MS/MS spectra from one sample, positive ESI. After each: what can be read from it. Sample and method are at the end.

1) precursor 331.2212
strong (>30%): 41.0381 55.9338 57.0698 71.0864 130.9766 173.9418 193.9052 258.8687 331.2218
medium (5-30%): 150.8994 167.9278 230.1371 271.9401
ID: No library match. No confident formula. Small ions: 57.0698 C4H9+, 41.0381 C3H5+. Elutes at 29.5 min. Collision energy 20.

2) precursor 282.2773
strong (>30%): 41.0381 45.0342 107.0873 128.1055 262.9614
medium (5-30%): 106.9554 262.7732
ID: The ion is C18H36NO+. A better scan would help confirm this. Some main peaks are unassigned, so the spectrum may be mixed. Elutes at 29.5 min. Collision energy 20.

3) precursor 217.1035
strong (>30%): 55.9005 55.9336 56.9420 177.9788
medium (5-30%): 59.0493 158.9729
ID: Reads as inorganic or metal-containing ion. Elutes at 29.5 min. Collision energy 20.

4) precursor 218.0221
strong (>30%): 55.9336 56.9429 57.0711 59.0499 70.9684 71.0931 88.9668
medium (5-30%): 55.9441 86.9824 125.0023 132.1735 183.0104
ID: Reads as inorganic or metal-containing ion. A better scan would help confirm this. Elutes at 29.5 min. Collision energy 20.

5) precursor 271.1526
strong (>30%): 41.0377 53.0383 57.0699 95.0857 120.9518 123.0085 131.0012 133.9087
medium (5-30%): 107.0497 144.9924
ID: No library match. No confident formula. Small ions: 95.0857 C7H11+, 57.0699 C4H9+, 53.0383 C4H5+. Elutes at 29.5 min. Collision energy 20.

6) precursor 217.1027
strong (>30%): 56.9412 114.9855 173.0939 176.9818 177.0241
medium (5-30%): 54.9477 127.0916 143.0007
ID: Reads as inorganic or metal-containing ion. A better scan would help confirm this. Elutes at 29.5 min. Collision energy 20.

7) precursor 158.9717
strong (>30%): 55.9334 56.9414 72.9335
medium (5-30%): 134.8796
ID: Reads as inorganic or metal-containing ion. A better scan would help confirm this. Elutes at 29.5 min. Collision energy 20.

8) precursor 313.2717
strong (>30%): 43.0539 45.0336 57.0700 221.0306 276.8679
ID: Best ion formula, uncertain: C19H37O3+. A better scan would help confirm this. Elutes at 29.5 min. Collision energy 20.
Fragment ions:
- m/z 43.0539 C3H7+
- m/z 45.0336 C2H5O+
- m/z 57.0700 C4H9+

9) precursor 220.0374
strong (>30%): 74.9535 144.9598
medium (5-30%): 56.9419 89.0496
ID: Reads as inorganic or metal-containing ion. Elutes at 29.5 min. Collision energy 20.

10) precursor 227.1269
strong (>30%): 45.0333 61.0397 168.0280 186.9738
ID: Best ion formula, uncertain: C12H19O4+. A better scan would help confirm this. Some main peaks are unassigned, so the spectrum may be mixed. Elutes at 29.5 min. Collision energy 20.

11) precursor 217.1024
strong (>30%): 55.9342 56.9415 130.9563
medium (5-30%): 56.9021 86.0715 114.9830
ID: Reads as inorganic or metal-containing ion. Elutes at 29.6 min. Collision energy 20.

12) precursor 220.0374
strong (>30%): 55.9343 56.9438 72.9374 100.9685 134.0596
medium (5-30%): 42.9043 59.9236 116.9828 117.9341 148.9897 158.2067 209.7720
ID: Reads as inorganic or metal-containing ion. Elutes at 29.6 min. Collision energy 20.

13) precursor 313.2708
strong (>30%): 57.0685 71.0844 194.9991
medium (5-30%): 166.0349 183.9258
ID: Best ion formula, uncertain: C19H37O3+. A better scan would help confirm this. Elutes at 29.6 min. Collision energy 20.

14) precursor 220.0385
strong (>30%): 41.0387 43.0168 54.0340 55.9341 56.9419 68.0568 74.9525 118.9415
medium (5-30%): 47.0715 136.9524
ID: Probably not a sample metabolite as such: iron adduct ion, FeC7H16O4+. A better scan would help confirm this. Elutes at 29.6 min. Collision energy 20.

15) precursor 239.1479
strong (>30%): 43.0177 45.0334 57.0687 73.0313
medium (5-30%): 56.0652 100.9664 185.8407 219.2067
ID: Best ion formula, uncertain: C10H23O6+. Elutes at 29.6 min. Collision energy 20.
Ranked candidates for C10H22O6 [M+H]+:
- pentaethylene glycol, OCCOCCOCCOCCOCCO 16%
- not listed 84%
Fragment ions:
- m/z 43.0177 C2H3O+
- m/z 45.0334 C2H5O+
- m/z 57.0687 C4H9+

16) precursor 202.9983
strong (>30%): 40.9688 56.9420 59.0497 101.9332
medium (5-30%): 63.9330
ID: Reads as inorganic or metal-containing ion. Elutes at 29.6 min. Collision energy 20.

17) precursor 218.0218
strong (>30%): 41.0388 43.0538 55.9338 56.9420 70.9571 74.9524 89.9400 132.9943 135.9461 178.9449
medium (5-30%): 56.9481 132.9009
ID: Reads as inorganic or metal-containing ion. Elutes at 29.6 min. Collision energy 20.

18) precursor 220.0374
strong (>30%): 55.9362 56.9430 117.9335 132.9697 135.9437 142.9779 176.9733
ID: Reads as inorganic or metal-containing ion. Elutes at 29.6 min. Collision energy 20.

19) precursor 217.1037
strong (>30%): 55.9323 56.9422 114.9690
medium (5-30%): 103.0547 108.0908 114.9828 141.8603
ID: Reads as inorganic or metal-containing ion. Elutes at 29.6 min. Collision energy 20.

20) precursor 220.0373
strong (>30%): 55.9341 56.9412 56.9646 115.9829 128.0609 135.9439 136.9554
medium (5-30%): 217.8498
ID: Reads as inorganic or metal-containing ion. Elutes at 29.6 min. Collision energy 20.

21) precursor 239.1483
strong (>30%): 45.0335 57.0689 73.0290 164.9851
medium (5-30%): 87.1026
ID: Best ion formula, uncertain: C10H23O6+. A better scan would help confirm this. Elutes at 29.6 min. Collision energy 20.
Ranked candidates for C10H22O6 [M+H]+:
- pentaethylene glycol, OCCOCCOCCOCCOCCO 11%
- not listed 89%
Fragment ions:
- m/z 45.0335 C2H5O+
- m/z 57.0689 C4H9+
- m/z 73.0290 C3H5O2+

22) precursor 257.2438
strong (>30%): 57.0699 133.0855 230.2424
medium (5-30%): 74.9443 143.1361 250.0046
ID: [M+H]+ of C12H28N6; a weak lead is synthalin A, N=C(N)NCCCCCCCCCCNC(=N)N or something close to it. Some main peaks are unassigned, so the spectrum may be mixed. Elutes at 29.6 min. Collision energy 20.

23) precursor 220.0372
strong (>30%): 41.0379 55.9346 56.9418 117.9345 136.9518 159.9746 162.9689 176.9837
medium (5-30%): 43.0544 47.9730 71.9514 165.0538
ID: Reads as inorganic or metal-containing ion. Elutes at 29.6 min. Collision energy 20.

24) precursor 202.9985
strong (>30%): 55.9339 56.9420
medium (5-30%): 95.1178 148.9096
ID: Reads as inorganic or metal-containing ion. Elutes at 29.6 min. Collision energy 20.

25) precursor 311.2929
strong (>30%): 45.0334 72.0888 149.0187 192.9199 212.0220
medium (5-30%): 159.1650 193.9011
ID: The ion is C20H39O2+. Some main peaks are unassigned, so the spectrum may be mixed. Elutes at 29.6 min. Collision energy 20.

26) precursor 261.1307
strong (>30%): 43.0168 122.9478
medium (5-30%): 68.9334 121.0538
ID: Best ion formula, uncertain: C10H22NaO6+. This ion alone may not settle the call. Some main peaks are unassigned, so the spectrum may be mixed. The spectrum may be mixed. Elutes at 29.6 min. Collision energy 20.

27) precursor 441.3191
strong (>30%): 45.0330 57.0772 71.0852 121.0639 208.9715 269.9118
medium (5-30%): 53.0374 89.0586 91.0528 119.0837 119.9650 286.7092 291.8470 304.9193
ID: Best ion formula, uncertain: C25H45O6+. The call may need more than this one scan. Elutes at 29.6 min. Collision energy 20.
Fragment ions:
- m/z 45.0330 C2H5O+
- m/z 71.0852 C5H11+
- m/z 121.0639 C8H9O+

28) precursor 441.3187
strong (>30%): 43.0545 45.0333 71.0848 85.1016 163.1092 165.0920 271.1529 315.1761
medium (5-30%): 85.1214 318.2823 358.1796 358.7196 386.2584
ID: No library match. No confident formula. Small ions: 71.0848 C5H11+, 45.0333 C2H5O+, 43.0545 C3H7+. Elutes at 29.6 min. Collision energy 20.

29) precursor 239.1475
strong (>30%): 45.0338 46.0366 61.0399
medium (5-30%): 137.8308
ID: Likely formula C10H22O6 ([M+H]+, ion C10H23O6+). Likely class: Organooxygen compounds. A better scan would help confirm this. Elutes at 29.6 min. Collision energy 20.
Ranked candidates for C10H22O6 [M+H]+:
- pentaethylene glycol, OCCOCCOCCOCCOCCO 26%
- not listed 74%
Fragment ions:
- m/z 45.0338 C2H5O+

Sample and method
Organism or sample type: Homo sapiens
MS platform: Bruker TIMS tof MS
Material: urine
Extract: FASP residue (concentrate)
This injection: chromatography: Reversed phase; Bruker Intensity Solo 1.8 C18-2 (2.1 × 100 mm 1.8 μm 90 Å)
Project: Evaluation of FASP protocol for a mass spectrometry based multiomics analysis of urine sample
